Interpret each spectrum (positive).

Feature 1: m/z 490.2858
490.2927 ... 4 / 391.3748 ... 3 / 284.1775 ... 18 / 283.1747 ... 100 "C12H27O7+" / 249.1606 ... 5 / 231.1264 ... 3 / 186.0130 ... 2 / 177.1125 ... 17 / 173.9341 ... 2 / 133.0858 ... 39 / 99.8837 ... 2 / 90.0638 ... 2 / 89.0602 ... 49 "C4H9O2+" / 85.0295 ... 2
ID: Ion formula probably C20H44NO12+. Another ion of the same compound would help confirm this. RT 82 s.

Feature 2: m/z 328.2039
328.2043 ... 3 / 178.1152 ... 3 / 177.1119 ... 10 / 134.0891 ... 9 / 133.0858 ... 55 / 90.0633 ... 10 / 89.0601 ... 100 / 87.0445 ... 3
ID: Best structure, with high confidence: heptaethylene glycol, OCCOCCOCCOCCOCCOCCOCCO (C14H30O8, [M+H]+). Likely class: Organooxygen compounds. The selected precursor is its M+1 isotope peak. RT 107 s.

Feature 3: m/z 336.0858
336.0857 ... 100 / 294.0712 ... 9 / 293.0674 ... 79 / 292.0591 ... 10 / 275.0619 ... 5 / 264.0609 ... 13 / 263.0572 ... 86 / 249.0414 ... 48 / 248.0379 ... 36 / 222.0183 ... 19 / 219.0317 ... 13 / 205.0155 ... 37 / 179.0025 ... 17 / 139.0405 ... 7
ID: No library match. Formula candidates: C11H18N3O7S+ (73% of fragment height). RT 96 s.

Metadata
Listed for the study as a whole: Homo sapiens, environmental samples
Acquired on: Orbitrap (Q-Exactive)
Study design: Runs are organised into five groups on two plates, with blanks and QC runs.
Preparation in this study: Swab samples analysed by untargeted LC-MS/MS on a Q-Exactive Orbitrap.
Material: swab
